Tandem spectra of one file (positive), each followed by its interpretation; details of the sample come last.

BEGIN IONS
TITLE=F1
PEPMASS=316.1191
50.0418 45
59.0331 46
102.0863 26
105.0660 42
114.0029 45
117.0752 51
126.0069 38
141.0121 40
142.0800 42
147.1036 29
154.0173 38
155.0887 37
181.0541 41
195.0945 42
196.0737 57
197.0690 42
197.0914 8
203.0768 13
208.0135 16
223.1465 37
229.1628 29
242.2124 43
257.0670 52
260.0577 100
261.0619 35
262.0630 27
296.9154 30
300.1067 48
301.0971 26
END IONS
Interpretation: Tentatively Bumetrizole, Cc1cc(-n2nc3ccc(Cl)cc3n2)c(O)c(C(C)(C)C)c1 (C17H18ClN3O, [M+H]+). Some main peaks are unassigned, so the spectrum may be mixed. Elutes at 3.9 min.

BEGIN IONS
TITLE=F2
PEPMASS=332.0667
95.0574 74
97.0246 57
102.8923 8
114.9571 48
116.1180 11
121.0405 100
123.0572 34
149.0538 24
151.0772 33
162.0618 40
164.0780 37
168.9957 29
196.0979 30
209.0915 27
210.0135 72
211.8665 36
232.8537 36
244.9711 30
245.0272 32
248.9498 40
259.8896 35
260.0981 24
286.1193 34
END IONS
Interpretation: [M+H]+ of C15H13N3O4S; a weak lead is Piroxicam, CN1C(C(=O)Nc2ccccn2)=C(O)c2ccccc2S1(=O)=O or something close to it. Elutes at 4.2 min.

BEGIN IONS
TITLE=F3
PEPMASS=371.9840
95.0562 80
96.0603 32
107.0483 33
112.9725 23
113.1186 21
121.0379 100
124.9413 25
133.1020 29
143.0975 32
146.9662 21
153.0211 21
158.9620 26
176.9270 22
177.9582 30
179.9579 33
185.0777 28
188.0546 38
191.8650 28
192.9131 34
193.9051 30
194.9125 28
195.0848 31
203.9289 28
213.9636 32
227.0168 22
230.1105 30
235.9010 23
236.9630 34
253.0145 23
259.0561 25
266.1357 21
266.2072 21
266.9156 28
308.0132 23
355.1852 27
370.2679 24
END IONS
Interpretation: Tentatively Lornoxicam, CN1C(C(=O)Nc2ccccn2)=C(O)c2sc(Cl)cc2S1(=O)=O (C13H10ClN3O4S2, [M+H]+). Elutes at 4.5 min.

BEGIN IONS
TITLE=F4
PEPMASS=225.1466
46.9592 7
95.0484 7 C6H7O+
95.0848 12 C7H11+
97.1008 7 C7H13+
98.0682 7
106.0742 7
109.0642 11 C7H9O+
110.0696 8
117.0672 12
118.0895 7
119.0896 8
121.0275 11 C7H5O2+
121.0628 7 C8H9O+
121.1012 11 C9H13+
122.0721 7
127.0760 8 C7H11O2+ (loss of C6H10O)
135.0793 10 C9H11O+ (loss of C4H10O2)
139.0370 7 C7H7O3+ (loss of C6H14)
148.1419 9
149.0576 18
149.0954 17 C10H13O+ (loss of C3H8O2)
150.0634 7
150.0829 7
151.0721 15
151.8535 8
153.0563 14
155.0663 7
167.1093 7
168.0748 15
171.1014 10 C9H15O3+ (loss of C4H6)
177.0895 29 C11H13O2+ (loss of C2H8O)
195.0996 45 C11H15O3+ (loss of C2H6)
196.1011 13
209.2093 9
210.1225 27
225.1466 100 precursor
END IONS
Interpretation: Best ion formula, uncertain: C13H21O3+. This scan alone may not settle the call. Elutes at 4.7 min.

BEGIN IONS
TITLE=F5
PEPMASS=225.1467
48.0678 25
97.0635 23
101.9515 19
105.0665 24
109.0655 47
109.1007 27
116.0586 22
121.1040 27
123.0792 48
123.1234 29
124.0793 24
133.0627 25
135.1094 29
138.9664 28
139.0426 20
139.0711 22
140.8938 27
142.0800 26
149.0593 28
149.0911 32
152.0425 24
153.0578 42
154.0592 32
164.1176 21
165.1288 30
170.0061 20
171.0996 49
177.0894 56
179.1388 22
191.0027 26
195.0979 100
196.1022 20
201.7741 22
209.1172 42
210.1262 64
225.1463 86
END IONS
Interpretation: Best ion formula, uncertain: C13H21O3+. This scan alone may not settle the call. Some main peaks are unassigned, so the spectrum may be mixed. Elutes at 4.8 min.

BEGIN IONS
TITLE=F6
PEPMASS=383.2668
70.9394 5
76.9581 5
79.9284 4
88.9214 4
91.0522 41 C7H7+
91.0688 7
92.0576 14
94.9709 4
99.9677 4
102.0863 4
103.0546 4 C8H7+
114.0914 7 C6H12NO+
117.0687 6 C9H9+
118.0642 7 C8H8N+
120.0791 10 C8H10N+
130.0629 10 C9H8N+
131.0842 4 C10H11+
132.0792 11 C9H10N+
140.0612 4
144.0823 5
148.0708 4
170.1506 11
172.1331 4
172.9934 4
180.8533 4
182.0867 4
183.1069 6
187.1281 5
196.1120 100 C14H14N+
197.1147 30
202.1080 5
222.1237 20
228.2087 4
278.1923 4 C20H24N+
296.2013 15 C20H26NO+ (loss of C4H9NO)
321.2089 4
END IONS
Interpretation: Best ion formula, uncertain: C24H35N2O2+. Elutes at 5.0 min.

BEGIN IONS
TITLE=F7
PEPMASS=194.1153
61.0084 23
85.8698 28
106.0639 19 C7H8N+ (loss of C4H8O2)
107.0769 23
116.9308 26
122.0589 24 C7H8NO+ (loss of C4H8O)
123.0107 12
134.0575 43
135.0538 23
136.0782 5
138.9420 20
143.0860 31
149.9952 22
150.0547 100 C8H8NO2+ (loss of C3H8)
151.0620 59
152.0695 23 C8H10NO2+ (loss of C3H6)
152.1505 8
162.0891 19 C10H12NO+ (loss of CH4O)
166.0843 20 C9H12NO2+ (loss of C2H4)
167.0836 17
178.0854 24 C10H12NO2+ (loss of CH4)
192.1349 28
194.1180 23 precursor
END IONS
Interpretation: Tentatively Ethyl 4-(dimethylamino)benzoate, CCOC(=O)c1ccc(N(C)C)cc1 (C11H15NO2, [M+H]+). Elutes at 5.2 min.
Structure candidates for C11H15NO2 [M+H]+, most likely first: Ethyl 4-(dimethylamino)benzoate, CCOC(=O)c1ccc(N(C)C)cc1 (56%); something else (44%)

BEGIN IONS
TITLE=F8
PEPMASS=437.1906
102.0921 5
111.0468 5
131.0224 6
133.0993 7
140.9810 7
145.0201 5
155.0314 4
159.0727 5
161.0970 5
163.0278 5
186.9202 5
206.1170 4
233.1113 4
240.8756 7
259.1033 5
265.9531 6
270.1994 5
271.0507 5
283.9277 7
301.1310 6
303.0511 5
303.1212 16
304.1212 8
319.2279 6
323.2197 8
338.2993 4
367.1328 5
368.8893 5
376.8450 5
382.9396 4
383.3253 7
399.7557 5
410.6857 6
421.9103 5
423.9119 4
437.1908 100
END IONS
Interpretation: Best ion formula, uncertain: C24H30NaO6+. Another ion of the same compound would help confirm this. Elutes at 5.2 min.

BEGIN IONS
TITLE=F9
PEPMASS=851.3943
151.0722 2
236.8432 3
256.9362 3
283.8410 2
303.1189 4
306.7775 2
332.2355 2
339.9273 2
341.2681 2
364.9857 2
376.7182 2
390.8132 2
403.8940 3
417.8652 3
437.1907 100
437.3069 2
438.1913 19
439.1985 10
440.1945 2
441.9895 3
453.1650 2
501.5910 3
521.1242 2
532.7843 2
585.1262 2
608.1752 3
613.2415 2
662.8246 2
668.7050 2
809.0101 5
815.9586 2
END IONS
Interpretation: Best ion formula, uncertain: C48H60NaO12+. Elutes at 5.3 min.

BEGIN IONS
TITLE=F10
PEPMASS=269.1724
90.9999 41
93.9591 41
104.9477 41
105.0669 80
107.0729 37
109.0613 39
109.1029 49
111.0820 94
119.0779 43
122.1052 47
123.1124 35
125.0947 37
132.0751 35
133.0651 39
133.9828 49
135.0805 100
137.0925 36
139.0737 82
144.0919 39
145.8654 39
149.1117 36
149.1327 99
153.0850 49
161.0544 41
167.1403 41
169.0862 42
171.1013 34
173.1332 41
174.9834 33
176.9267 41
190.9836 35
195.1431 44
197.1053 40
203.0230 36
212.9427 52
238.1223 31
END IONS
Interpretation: Best ion formula, uncertain: C15H25O4+. This scan alone may not settle the call. Some main peaks are unassigned, so the spectrum may be mixed. Elutes at 5.4 min.

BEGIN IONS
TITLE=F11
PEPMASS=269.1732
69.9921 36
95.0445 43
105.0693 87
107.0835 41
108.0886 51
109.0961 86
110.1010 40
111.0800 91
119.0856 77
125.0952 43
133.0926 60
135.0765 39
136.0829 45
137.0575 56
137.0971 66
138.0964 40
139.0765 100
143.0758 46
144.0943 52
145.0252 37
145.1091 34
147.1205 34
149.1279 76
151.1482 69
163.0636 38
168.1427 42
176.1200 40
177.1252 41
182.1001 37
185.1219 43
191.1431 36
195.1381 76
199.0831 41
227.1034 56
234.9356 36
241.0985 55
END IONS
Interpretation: Best ion formula, uncertain: C15H25O4+. Some main peaks are unassigned, so the spectrum may be mixed. Elutes at 5.4 min.

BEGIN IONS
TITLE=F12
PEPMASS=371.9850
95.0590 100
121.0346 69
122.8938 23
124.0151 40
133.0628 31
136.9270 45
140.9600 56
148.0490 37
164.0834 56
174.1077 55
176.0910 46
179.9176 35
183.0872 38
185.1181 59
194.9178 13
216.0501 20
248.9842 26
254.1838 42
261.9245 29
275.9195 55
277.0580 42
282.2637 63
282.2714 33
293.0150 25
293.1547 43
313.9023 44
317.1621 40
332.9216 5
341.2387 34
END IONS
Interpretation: Tentatively Lornoxicam, CN1C(C(=O)Nc2ccccn2)=C(O)c2sc(Cl)cc2S1(=O)=O (C13H10ClN3O4S2, [M+H]+). Some main peaks are unassigned, so the spectrum may be mixed. Elutes at 5.4 min.

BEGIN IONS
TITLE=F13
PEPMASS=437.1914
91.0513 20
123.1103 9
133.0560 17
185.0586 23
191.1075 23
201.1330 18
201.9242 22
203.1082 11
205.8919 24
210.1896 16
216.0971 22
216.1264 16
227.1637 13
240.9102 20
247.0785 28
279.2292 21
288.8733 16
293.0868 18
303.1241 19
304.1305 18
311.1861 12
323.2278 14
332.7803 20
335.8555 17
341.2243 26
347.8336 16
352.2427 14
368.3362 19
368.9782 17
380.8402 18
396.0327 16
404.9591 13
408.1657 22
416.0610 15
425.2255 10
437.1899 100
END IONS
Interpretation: Best ion formula, uncertain: C24H30NaO6+. Another ion of the same compound would help confirm this. Some main peaks are unassigned, so the spectrum may be mixed. Elutes at 5.5 min.

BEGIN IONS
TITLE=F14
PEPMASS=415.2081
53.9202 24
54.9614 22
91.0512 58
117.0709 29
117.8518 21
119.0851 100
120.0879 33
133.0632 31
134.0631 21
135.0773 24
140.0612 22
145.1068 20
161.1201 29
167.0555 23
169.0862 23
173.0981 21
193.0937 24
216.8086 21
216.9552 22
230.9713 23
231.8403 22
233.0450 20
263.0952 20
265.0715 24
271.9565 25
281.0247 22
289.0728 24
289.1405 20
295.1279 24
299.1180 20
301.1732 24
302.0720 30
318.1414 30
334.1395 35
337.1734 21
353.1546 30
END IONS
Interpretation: Best ion formula, uncertain: C24H31O6+. This scan alone may not settle the call. Some main peaks are unassigned, so the spectrum may be mixed. Elutes at 5.5 min.

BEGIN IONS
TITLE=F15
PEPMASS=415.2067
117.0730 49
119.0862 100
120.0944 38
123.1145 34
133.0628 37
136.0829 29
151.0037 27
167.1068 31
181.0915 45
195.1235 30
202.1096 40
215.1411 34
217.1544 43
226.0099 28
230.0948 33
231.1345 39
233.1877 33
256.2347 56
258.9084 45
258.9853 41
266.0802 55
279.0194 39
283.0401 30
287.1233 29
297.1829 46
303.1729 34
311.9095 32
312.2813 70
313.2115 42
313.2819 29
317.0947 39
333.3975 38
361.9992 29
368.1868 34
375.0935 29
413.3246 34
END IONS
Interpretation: Best ion formula, uncertain: C26H27N2O3+. This scan alone may not settle the call. Some main peaks are unassigned, so the spectrum may be mixed. Elutes at 5.6 min.

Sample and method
Instrument: maXis
Run details: run type: standard; extract: methanol; dose: 10 µM
Dataset: NIH Pharmacologically Active Library
